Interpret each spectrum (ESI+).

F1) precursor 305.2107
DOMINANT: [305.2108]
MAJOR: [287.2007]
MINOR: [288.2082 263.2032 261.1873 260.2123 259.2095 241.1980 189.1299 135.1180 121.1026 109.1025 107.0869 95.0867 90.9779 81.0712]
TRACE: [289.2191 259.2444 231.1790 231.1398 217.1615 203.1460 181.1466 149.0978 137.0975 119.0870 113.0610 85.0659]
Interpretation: Likely formula C19H28O3 ([M+H]+, ion C19H29O3+). Eluted at 5.0 min.

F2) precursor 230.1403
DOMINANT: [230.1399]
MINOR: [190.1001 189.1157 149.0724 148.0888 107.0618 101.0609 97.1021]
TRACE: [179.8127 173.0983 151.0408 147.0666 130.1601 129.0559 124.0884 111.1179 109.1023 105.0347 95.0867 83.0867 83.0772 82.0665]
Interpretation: Best ion formula, uncertain: C12H16N5+. Eluted at 5.1 min.

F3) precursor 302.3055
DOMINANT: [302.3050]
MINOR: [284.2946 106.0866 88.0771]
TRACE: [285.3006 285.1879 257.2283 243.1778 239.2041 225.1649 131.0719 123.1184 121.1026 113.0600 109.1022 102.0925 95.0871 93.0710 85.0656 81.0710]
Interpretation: The ion is C18H40NO2+. Eluted at 5.0 min.

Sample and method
Organism or sample type: Homo sapiens
Acquired on: Q Exactive
Preparation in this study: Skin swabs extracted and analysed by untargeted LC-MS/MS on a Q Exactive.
Material: skin swab
Study: MS Person Group 2
Accession: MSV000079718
